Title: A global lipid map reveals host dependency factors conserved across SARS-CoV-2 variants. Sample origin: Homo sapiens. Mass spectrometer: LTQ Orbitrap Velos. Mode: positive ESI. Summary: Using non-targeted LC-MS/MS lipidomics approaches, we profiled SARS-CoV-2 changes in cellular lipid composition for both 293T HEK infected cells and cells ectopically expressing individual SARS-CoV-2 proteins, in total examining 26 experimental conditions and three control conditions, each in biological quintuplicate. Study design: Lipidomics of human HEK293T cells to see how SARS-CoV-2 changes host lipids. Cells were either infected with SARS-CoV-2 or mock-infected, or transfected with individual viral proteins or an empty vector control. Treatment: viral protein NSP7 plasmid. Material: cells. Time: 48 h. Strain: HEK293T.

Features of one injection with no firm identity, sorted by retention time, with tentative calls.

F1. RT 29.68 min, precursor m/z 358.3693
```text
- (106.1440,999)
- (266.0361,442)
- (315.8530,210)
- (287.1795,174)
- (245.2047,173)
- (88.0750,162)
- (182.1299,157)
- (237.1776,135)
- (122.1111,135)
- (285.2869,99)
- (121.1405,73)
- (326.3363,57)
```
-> Ion formula probably C22H48NO2+.

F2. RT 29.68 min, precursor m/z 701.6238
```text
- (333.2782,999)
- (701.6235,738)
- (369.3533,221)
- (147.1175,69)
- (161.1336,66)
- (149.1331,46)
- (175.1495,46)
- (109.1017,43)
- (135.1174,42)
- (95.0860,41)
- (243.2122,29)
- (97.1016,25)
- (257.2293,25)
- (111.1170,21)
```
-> Tentatively the lipid CE 20:1 (C47H82O2, [M+Na]+). Estimated probability 0.58.
Peak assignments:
  701.6235 C47H82NaO2+ (precursor)
  369.3533 C27H45+
  333.2782 C20H38NaO2+
  175.1495 C13H19+
  161.1336 C12H17+
  149.1331 C11H17+
  147.1175 C11H15+
  135.1174 C10H15+
  109.1017 C8H13+
  95.0860 C7H11+

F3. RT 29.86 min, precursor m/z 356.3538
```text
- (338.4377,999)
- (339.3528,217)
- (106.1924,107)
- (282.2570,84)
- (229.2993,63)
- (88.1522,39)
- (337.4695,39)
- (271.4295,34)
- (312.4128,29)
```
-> The ion is C22H46NO2+. Some main peaks are unassigned, so the spectrum may be mixed.

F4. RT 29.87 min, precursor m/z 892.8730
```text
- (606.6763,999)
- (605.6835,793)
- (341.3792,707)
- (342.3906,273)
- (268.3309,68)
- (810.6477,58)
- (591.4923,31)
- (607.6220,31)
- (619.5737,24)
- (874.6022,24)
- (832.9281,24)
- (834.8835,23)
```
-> Ion formula probably C57H114NO5+.

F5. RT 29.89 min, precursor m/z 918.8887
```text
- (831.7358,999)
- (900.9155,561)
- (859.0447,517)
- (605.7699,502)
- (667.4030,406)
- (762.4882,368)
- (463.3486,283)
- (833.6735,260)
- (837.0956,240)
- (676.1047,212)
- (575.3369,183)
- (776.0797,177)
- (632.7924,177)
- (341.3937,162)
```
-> Ion formula probably C59H116NO5+. This scan alone may not settle the call.

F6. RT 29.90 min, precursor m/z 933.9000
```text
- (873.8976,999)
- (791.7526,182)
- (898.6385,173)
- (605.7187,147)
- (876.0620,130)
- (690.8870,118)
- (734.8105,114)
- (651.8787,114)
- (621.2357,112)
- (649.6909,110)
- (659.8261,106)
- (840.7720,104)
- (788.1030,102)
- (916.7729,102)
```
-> Ion formula probably C59H117N2O5+. Another ion of the same compound would help confirm this.

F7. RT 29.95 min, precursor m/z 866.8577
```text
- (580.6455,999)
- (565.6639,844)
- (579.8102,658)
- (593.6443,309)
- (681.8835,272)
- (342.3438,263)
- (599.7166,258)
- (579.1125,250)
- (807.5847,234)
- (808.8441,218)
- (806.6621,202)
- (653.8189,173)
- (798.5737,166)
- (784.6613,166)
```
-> Ion formula probably C55H112NO5+. This scan alone may not settle the call.

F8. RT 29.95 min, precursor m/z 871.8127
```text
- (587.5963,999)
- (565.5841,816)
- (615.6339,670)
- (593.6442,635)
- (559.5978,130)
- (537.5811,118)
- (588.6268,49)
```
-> Ion formula probably C55H108NaO5+. Another ion of the same compound would help confirm this.

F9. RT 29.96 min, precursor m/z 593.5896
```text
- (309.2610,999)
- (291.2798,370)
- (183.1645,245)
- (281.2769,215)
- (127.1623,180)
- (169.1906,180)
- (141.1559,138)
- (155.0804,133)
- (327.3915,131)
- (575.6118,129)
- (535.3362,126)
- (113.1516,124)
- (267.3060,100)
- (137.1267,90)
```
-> Ion formula probably C39H77O3+. This scan alone may not settle the call. Some main peaks are unassigned, so the spectrum may be mixed.

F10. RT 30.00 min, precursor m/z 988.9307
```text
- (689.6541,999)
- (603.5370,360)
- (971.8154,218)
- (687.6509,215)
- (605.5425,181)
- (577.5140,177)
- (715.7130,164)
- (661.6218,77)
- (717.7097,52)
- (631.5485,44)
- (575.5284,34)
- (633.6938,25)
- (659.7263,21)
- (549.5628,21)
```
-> The ion is C63H122NO6+.

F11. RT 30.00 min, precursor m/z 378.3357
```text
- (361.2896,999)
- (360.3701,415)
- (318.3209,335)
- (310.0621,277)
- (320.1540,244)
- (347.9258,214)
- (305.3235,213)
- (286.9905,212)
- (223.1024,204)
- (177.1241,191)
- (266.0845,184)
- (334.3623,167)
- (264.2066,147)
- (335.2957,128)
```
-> Ion formula probably C22H45NNaO2+. Another ion of the same compound would help confirm this. Some main peaks are unassigned, so the spectrum may be mixed.

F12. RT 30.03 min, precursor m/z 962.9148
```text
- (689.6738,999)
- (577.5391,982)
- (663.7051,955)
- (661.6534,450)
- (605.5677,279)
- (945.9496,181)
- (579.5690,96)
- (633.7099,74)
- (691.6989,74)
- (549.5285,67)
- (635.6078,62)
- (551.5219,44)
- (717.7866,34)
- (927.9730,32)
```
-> The ion is C61H120NO6+. This scan alone may not settle the call.

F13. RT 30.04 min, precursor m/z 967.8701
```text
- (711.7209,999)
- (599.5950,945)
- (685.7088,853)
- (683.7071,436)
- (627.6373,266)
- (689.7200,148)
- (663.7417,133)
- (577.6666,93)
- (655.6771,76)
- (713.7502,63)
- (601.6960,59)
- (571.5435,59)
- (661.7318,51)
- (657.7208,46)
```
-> Ion formula probably C61H116NaO6+. Another ion of the same compound would help confirm this.

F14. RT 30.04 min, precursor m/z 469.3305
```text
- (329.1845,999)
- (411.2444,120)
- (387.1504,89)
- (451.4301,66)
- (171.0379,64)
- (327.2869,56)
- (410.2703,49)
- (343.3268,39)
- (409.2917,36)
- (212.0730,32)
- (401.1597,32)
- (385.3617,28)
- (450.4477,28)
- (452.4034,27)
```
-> Ion formula probably C28H46NaO4+. This scan alone may not settle the call. Some main peaks are unassigned, so the spectrum may be mixed.

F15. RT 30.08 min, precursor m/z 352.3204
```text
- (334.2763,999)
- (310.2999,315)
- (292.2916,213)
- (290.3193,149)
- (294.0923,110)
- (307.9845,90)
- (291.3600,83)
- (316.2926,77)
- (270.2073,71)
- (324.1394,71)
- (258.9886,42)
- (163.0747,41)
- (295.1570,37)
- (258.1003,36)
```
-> Ion formula probably C20H43NNaO2+. Another ion of the same compound would help confirm this. Some main peaks are unassigned, so the spectrum may be mixed.

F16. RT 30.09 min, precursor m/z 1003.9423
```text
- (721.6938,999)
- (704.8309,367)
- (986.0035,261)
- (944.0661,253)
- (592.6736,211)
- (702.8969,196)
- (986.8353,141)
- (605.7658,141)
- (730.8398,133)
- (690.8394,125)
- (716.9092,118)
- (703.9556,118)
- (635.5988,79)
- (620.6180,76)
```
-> Ion formula probably C63H123N2O6+. Another ion of the same compound would help confirm this.

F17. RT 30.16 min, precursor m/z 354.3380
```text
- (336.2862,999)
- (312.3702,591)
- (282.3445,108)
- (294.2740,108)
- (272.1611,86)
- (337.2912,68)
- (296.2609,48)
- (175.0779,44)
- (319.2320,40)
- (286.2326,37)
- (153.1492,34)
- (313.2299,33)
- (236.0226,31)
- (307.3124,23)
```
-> Ion formula probably C22H44NO2+. Some main peaks are unassigned, so the spectrum may be mixed.

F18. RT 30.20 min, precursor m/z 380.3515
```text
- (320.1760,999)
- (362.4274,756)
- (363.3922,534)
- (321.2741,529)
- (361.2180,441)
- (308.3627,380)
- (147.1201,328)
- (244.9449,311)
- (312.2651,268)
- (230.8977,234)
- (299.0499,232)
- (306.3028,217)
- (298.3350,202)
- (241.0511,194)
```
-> The ion is C22H47NNaO2+. Another ion of the same compound would help confirm this. Some main peaks are unassigned, so the spectrum may be mixed.

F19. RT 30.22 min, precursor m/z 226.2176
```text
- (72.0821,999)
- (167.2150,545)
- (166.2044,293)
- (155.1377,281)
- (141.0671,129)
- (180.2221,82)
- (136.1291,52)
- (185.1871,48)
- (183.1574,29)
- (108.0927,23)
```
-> Ion formula probably C14H28NO+. This scan alone may not settle the call. Some main peaks are unassigned, so the spectrum may be mixed.

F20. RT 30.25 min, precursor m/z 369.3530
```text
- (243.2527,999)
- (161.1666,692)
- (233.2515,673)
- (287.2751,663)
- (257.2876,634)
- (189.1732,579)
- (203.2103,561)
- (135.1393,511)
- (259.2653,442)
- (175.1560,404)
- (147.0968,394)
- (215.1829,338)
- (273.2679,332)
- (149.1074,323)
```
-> The ion is C27H45+. This scan alone may not settle the call. Some main peaks are unassigned, so the spectrum may be mixed.

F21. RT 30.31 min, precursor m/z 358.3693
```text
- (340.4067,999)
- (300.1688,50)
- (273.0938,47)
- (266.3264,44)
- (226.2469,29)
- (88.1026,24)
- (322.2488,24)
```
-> Ion formula probably C22H48NO2+.

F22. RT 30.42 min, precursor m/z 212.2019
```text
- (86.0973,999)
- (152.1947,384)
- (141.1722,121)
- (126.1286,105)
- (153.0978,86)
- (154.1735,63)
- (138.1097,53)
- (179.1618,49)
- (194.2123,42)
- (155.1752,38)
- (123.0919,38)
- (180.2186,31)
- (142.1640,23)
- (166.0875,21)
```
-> Ion formula probably C13H26NO+. Estimated probability 0.79.
Peak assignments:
  126.1286 C8H16N+ loss of C5H10O
  86.0973 C5H12N+

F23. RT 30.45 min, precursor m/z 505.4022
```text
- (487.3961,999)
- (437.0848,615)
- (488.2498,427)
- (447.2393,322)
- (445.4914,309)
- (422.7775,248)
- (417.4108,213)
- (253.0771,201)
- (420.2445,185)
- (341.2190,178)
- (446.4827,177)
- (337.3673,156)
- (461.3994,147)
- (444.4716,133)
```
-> Ion formula probably C30H53N2O4+. This scan alone may not settle the call. Some main peaks are unassigned, so the spectrum may be mixed.

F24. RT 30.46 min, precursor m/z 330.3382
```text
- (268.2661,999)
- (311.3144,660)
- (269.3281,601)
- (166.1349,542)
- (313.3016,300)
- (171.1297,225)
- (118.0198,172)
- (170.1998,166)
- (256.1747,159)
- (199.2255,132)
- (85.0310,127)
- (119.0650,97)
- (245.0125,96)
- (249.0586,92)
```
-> The ion is C20H44NO2+.

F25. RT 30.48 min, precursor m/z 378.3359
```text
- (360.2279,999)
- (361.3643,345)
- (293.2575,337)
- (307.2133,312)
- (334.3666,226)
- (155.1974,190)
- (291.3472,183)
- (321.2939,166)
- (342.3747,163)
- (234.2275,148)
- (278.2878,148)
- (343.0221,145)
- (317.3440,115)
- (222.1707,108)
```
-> Ion formula probably C22H45NNaO2+. Another ion of the same compound would help confirm this. Some main peaks are unassigned, so the spectrum may be mixed.

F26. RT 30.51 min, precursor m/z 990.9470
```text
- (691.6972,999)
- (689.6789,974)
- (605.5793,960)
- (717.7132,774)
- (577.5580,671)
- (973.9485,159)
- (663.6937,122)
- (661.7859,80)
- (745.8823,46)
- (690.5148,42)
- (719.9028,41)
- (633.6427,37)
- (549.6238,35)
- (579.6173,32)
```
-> Ion formula probably C63H124NO6+.

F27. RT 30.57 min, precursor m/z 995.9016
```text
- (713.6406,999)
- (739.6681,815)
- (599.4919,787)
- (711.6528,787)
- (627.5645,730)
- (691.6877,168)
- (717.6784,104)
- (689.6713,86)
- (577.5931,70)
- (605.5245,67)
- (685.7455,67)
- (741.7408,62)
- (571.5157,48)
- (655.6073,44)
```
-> Ion formula probably C65H119O6+. This scan alone may not settle the call.

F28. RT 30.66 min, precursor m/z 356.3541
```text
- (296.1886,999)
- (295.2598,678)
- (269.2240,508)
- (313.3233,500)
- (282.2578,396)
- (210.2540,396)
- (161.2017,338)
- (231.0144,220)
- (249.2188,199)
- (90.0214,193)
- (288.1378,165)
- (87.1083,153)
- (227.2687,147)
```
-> Ion formula probably C22H46NO2+. Some main peaks are unassigned, so the spectrum may be mixed.

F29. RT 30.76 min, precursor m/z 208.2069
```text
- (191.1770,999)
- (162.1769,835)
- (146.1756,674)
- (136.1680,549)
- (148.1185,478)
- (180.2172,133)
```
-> Ion formula probably C14H26N+. Some main peaks are unassigned, so the spectrum may be mixed.
